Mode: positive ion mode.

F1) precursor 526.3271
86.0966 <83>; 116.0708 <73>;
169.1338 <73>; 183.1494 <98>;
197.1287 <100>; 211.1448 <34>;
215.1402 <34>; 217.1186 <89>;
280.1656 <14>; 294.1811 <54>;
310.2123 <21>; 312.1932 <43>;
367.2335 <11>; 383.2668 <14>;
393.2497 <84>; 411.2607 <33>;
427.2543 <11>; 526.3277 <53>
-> Fragments with one fitting formula: 169.1338 C9H17N2O+, 116.0708 C5H10NO2+, 86.0966 C5H12N+. Often a marker: 86.0966 (leucine or isoleucine immonium); isomers are possible. Elutes at 137 s.

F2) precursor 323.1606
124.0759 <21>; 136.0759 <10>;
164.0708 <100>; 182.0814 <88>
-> Ion formula probably C16H23N2O5+. Elutes at 137 s.
Peaks: 124.0759: C7H10NO+; 136.0759: C8H10NO+; 164.0708: C9H10NO2+; 182.0814: C9H12NO3+

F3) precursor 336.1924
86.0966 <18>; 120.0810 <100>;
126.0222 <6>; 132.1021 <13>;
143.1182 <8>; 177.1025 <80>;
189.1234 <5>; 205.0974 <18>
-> [M+H]+ of C17H25N3O4; a weak lead is Gly-Leu-Phe, CC(C)CC(NC(=O)CN)C(=O)NC(Cc1ccccc1)C(=O)O or something close to it. Elutes at 138 s.
Structure candidates for C17H25N3O4 [M+H]+, most likely first: Gly-Leu-Phe, CC(C)CC(NC(=O)CN)C(=O)NC(Cc1ccccc1)C(=O)O: 29%; Gly-Phe-Leu, CC(C)CC(NC(=O)C(Cc1ccccc1)NC(=O)CN)C(=O)O: 5%; Gly-Phe-Ile, CCC(C)C(NC(=O)C(Cc1ccccc1)NC(=O)CN)C(=O)O: 5%; Gly-Ile-Phe, CCC(C)C(NC(=O)CN)C(=O)NC(Cc1ccccc1)C(=O)O: 5%; none of these: 56%
Peaks: 86.0966: C5H12N+; 120.0810: C8H10N+; 132.1021: C6H14NO2+; 143.1182: C7H15N2O+; 177.1025: C10H13N2O+; 189.1234: C8H17N2O3+; 205.0974: C11H13N2O2+

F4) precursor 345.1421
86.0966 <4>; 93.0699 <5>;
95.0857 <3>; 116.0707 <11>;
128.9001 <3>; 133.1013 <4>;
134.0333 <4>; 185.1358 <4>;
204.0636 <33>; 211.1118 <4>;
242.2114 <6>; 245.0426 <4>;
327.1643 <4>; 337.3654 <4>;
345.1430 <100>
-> Ion formula probably C16H22N2NaO5+. Another ion of the same compound would help confirm this. Elutes at 138 s.
Peaks: 86.0966: C5H12N+; 93.0699: C7H9+; 95.0857: C7H11+; 116.0707: C5H10NO2+; 133.1013: C10H13+; 204.0636: C9H11NNaO3+; 211.1118: C15H15O+; 245.0426: C11H10NaO5+; 345.1430: C16H22N2NaO5+ precursor

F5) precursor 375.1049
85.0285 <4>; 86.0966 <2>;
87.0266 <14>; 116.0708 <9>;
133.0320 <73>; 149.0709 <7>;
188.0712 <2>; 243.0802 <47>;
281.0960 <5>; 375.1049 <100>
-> Candidate ion formulas, none certain: C15H23N2O5S2+, score 0.78. Top candidate: [M+H]+ of C15H22N2O5S2. If C15H23N2O5S2+: main product ions: 281.0960 C13H17N2O3S+, 243.0802 C10H15N2O3S+, 149.0709 C8H9N2O+, 133.0320 C5H9O2S+, 116.0708 C5H10NO2+, 87.0266 C4H7S+, 85.0285 C4H5O2+. Elutes at 138 s.

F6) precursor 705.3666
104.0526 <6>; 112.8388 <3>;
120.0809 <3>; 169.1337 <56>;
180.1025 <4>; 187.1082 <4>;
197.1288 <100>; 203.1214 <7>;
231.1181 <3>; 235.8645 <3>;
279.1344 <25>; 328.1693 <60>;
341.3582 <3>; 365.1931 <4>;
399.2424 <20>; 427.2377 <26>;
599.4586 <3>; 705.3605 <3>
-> Ion C34H53N6O8S+, likely [M+H]+ of C34H52N6O8S; structure open. Elutes at 139 s.
Structure candidates for C34H52N6O8S [M+H]+, most likely first: CSCCC(NC(=O)C(NC(=O)C1CCCN1)C(C)C)C(=O)NC(C(=O)N1CCCC1C(=O)NC(Cc1ccc(O)cc1)C(=O)O)C(C)C (in silico): 11%; none of these: 89%
Peaks: 104.0526: C4H10NS+; 169.1337: C9H17N2O+; 180.1025: C10H14NO2+; 187.1082: C8H15N2O3+; 197.1288: C10H17N2O2+; 203.1214: C9H19N2OS+; 279.1344: C14H19N2O4+; 705.3605: C34H53N6O8S+ precursor

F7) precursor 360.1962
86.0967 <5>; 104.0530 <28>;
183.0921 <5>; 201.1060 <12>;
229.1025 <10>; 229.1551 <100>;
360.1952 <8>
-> [M+H]+ of C16H29N3O4S; a weak lead is Met-Pro-Ile, CCC(C)C(NC(=O)C1CCCN1C(=O)C(N)CCSC)C(=O)O or something close to it. Elutes at 140 s.
Structure candidates for C16H29N3O4S [M+H]+, most likely first: Met-Pro-Ile, CCC(C)C(NC(=O)C1CCCN1C(=O)C(N)CCSC)C(=O)O: 22%; Met-Pro-Leu, CSCCC(N)C(=O)N1CCCC1C(=O)NC(CC(C)C)C(=O)O: 17%; none of these: 61%
Peaks: 86.0967: C5H12N+; 104.0530: C4H10NS+; 183.0921: C12H11N2+; 201.1060: C9H17N2OS+; 229.1551: C11H21N2O3+; 360.1952: C16H30N3O4S+ precursor

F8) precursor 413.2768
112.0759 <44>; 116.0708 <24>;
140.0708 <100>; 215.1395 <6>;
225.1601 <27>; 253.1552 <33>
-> Ion formula probably C20H37N4O5+. This scan alone may not settle the call. Elutes at 141 s.
Peaks: 112.0759: C6H10NO+; 116.0708: C5H10NO2+; 140.0708: C7H10NO2+; 215.1395: C10H19N2O3+; 225.1601: C12H21N2O2+; 253.1552: C13H21N2O3+

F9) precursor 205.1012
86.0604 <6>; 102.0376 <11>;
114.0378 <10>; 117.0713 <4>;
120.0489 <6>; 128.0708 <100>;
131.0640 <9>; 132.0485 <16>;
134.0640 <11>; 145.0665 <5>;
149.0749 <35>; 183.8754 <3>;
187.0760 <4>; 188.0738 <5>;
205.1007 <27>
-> Ion C8H17N2O2S+, likely [M+H]+ of C8H16N2O2S; structure open. This scan alone may not settle the call. Elutes at 143 s.
Peaks: 86.0604: C4H8NO+; 102.0376: C4H8NS+; 114.0378: C5H8NS+ loss of C3H9NO2; 120.0489: C4H10NOS+ loss of C4H7NO; 128.0708: C6H10NO2+ loss of C2H7NS; 131.0640: C5H11N2S+ loss of C3H6O2; 132.0485: C5H10NOS+ loss of C3H7NO; 134.0640: C5H12NOS+ loss of C3H5NO; 149.0749: C5H13N2OS+ loss of C3H4O; 188.0738: C8H14NO2S+ loss of NH3; 205.1007: C8H17N2O2S+ precursor

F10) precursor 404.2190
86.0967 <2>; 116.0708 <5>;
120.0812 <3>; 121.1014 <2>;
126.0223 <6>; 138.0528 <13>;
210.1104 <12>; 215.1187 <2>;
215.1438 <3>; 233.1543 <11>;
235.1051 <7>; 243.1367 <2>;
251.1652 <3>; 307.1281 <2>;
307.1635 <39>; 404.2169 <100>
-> Fragments with one fitting formula: 120.0812 C8H10N+, 116.0708 C5H10NO2+. Elutes at 143 s.

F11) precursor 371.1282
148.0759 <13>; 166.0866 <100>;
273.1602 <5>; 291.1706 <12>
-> Candidate ion formulas, none certain: C16H23N2O6S+, score 0.35. Losses from the precursor: SO3 to 291.1706. Elutes at 143 s.

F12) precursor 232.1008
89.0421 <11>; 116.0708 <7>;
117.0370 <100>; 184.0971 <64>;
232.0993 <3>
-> Likely 1-(4-methylsulfanylbutanoyl)pyrrolidine-2-carboxylic acid, CSCCCC(=O)N1CCCC1C(=O)O (C10H17NO3S, [M+H]+). Elutes at 145 s.
Structure candidates for C10H17NO3S [M+H]+, most likely first: 1-(4-methylsulfanylbutanoyl)pyrrolidine-2-carboxylic acid, CSCCCC(=O)N1CCCC1C(=O)O: 79%; none of these: 21%
Peaks: 89.0421: C4H9S+ (*CCCSC); 116.0708: C5H10NO2+ (*N1CCCC1C(=O)O); 117.0370: C5H9OS+ (*C(=O)CCCSC); 184.0971: C9H14NO3+ loss of CH4S; 232.0993: C10H18NO3S+ precursor

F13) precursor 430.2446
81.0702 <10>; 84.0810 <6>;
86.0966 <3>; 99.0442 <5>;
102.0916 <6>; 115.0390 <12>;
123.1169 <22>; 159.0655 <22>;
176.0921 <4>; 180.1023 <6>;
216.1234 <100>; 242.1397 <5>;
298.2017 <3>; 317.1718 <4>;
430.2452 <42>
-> Likely COC(=O)CCC(=O)OCCN1C(C)(C)CC(OC(=O)CCC(=O)OC)CC1(C)C (C21H35NO8, [M+H]+). Elutes at 146 s.
Structure candidates for C21H35NO8 [M+H]+, most likely first: COC(=O)CCC(=O)OCCN1C(C)(C)CC(OC(=O)CCC(=O)OC)CC1(C)C: 76%; none of these: 24%
Peaks: 81.0702: C6H9+; 84.0810: C5H10N+ tetrahydropyridinium (piperidine type); 99.0442: C5H7O2+; 102.0916: C5H12NO+; 115.0390: C5H7O3+ (*C(=O)CCC(=O)OC); 123.1169: C9H15+; 159.0655: C7H11O4+ (*CCOC(=O)CCC(=O)OC); 176.0921: C7H14NO4+; 180.1023: C10H14NO2+; 216.1234: C10H18NO4+; 242.1397: C12H20NO4+; 430.2452: C21H36NO8+ precursor

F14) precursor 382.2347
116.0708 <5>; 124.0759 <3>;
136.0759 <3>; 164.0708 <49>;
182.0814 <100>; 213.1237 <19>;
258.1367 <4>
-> Ion formula probably C19H32N3O5+. Another ion of the same compound would help confirm this. Elutes at 148 s.
Peaks: 116.0708: C5H10NO2+; 164.0708: C9H10NO2+; 182.0814: C9H12NO3+; 213.1237: C10H17N2O3+

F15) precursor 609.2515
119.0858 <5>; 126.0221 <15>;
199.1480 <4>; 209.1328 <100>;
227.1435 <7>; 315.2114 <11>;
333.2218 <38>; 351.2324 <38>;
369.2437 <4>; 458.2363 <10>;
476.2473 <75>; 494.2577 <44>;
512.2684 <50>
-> Ion formula probably C26H45N2O10S2+. Elutes at 150 s.
Structure candidates for C26H41NO10S2 [M+NH4]+, most likely first: CC(CCC(=O)NCCS(=O)(=O)O)C1CCC2C3C(=O)CC4CC(=O)CCC4(C)C3CC(OS(=O)(=O)O)C12C (in silico): 11%; CC(CCC(=O)NCCS(=O)(=O)O)C1CCC2C3C(OS(=O)(=O)O)CC4=CC(=O)CCC4(C)C3CC(O)C12C (in silico): 4%; none of these: 85%
Peaks: 119.0858: C9H11+; 126.0221: C2H8NO3S+; 227.1435: C16H19O+; 512.2684: C26H42NO7S+ loss of H3NO3S

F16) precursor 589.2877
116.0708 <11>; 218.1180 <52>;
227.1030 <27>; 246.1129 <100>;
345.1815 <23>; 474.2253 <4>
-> Ion formula probably C29H41N4O9+. Elutes at 150 s.
Peaks: 116.0708: C5H10NO2+; 218.1180: C13H16NO2+; 227.1030: C10H15N2O4+; 246.1129: C14H16NO3+; 345.1815: C19H25N2O4+

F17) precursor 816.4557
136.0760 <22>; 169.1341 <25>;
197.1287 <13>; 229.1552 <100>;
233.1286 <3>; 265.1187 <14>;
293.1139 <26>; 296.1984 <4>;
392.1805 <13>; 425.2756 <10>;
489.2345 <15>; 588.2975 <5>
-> Fragments with one fitting formula: 169.1341 C9H17N2O+, 136.0760 C8H10NO+. Often a marker: 136.0760 (tyrosine immonium); isomers are possible. Elutes at 150 s.

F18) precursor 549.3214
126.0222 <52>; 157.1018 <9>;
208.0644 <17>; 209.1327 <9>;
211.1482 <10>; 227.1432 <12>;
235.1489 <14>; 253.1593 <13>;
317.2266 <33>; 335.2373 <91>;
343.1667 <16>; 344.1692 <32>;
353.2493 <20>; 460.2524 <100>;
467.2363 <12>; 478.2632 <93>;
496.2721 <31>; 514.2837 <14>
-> Ion C26H49N2O8S+, likely [M+NH4]+ of C26H45NO8S; structure open. Class: Steroids and steroid derivatives. This scan alone may not settle the call. Elutes at 151 s.
Peaks: 126.0222: C2H8NO3S+; 157.1018: C12H13+; 208.0644: C7H14NO4S+; 211.1482: C16H19+; 227.1432: C16H19O+; 235.1489: C18H19+; 317.2266: C16H33N2O2S+; 353.2493: C24H33O2+; 460.2524: C26H38NO4S+ loss of H11NO4; 478.2632: C26H40NO5S+ loss of H9NO3; 496.2721: C26H42NO6S+ loss of 2 H2O + NH3; 514.2837: C26H44NO7S+ loss of H2O + NH3

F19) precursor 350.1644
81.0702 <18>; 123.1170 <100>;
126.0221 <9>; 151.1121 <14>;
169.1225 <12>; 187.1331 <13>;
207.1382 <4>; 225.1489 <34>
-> Candidate ion formulas, none certain: C15H28NO6S+, score 0.68. Top candidate: [M+H]+ of C15H27NO6S. If C15H28NO6S+: assigned ions: 225.1489 C13H21O3+, 187.1331 C10H19O3+, 169.1225 C10H17O2+, 151.1121 C10H15O+, 126.0221 C2H8NO3S+, 123.1170 C9H15+, 81.0702 C6H9+. Elutes at 151 s.

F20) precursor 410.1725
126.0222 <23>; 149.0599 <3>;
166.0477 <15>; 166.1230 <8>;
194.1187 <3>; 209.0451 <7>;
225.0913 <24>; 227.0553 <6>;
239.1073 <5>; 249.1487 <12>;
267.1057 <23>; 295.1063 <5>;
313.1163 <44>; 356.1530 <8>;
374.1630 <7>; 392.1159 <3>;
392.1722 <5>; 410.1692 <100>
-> Fragments with one fitting formula: 166.1230 C10H16NO+. Elutes at 151 s.

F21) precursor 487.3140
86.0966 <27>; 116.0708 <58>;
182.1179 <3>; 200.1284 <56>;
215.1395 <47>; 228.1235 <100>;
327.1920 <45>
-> Fragments with one fitting formula: 116.0708 C5H10NO2+, 86.0966 C5H12N+. Often a marker: 86.0966 (leucine or isoleucine immonium); isomers are possible. Elutes at 152 s.

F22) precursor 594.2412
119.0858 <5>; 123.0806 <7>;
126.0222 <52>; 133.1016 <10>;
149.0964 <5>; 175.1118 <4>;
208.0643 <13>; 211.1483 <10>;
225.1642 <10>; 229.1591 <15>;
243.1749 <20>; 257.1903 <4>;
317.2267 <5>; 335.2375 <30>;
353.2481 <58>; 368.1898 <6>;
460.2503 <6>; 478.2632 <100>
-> Ion C26H44NO10S2+, likely [M+H]+ of C26H43NO10S2; structure open. Elutes at 154 s.
Structure candidates for C26H43NO10S2 [M+H]+, most likely first: CC(CCC(=O)NCCS(=O)(=O)O)C1CCC2C3C(OS(=O)(=O)O)CC4CC(=O)CCC4(C)C3CC(O)C12C (in silico): 8%; CC(CCC(=O)NCCS(=O)(=O)O)C1CCC2C3C(O)C=C4CC(OS(=O)(=O)O)CCC4(C)C3CC(O)C12C: 7%; CC(CCC(=O)NCCS(=O)(=O)O)C1CCC2C3C(O)CC4CC(=O)CCC4(C)C3CC(OS(=O)(=O)O)C12C (in silico): 6%; none of these: 79%
Peaks: 119.0858: C9H11+; 123.0806: C8H11O+; 126.0222: C2H8NO3S+; 133.1016: C10H13+; 149.0964: C10H13O+; 175.1118: C12H15O+; 208.0643: C7H14NO4S+; 211.1483: C16H19+; 225.1642: C17H21+; 229.1591: C16H21O+; 243.1749: C17H23O+; 317.2267: C24H29+; 335.2375: C24H31O+; 353.2481: C24H33O2+; 368.1898: C19H30NO4S+

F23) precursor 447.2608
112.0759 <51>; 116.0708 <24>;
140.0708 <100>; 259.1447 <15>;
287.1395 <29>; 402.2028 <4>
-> Ion formula probably C23H35N4O5+. Possibly formed in the source. Elutes at 154 s.
Peaks: 112.0759: C6H10NO+; 116.0708: C5H10NO2+; 140.0708: C7H10NO2+; 259.1447: C15H19N2O2+; 287.1395: C16H19N2O3+; 402.2028: C21H28N3O5+ loss of C2H7N

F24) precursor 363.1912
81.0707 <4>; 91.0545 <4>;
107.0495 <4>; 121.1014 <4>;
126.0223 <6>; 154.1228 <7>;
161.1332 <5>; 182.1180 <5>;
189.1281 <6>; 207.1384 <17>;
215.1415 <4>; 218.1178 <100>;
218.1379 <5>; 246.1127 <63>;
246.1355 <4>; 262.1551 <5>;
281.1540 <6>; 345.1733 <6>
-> Fragments with one fitting formula: 161.1332 C12H17+, 154.1228 C9H16NO+. Elutes at 161 s.

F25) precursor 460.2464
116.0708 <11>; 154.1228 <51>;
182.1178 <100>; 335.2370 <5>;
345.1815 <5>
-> Fragments with one fitting formula: 154.1228 C9H16NO+, 116.0708 C5H10NO2+. Elutes at 162 s.

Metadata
Organism: Mus musculus
Instrument: Q Exactive
Study design: Fecal metabolomics of mice in four groups combining bile salt hydrolase status (BSH+ or BSH-) with air or intermittent hypoxia exposure. The study asks how hypoxia and bile salt hydrolase activity change the fecal bile acid and metabolite profile.
Sample: material: feces
Title: IHCair BSH mouse fecal QE
Keywords: mouse, fecal, hypoxia, bile salt hydrolase, bile
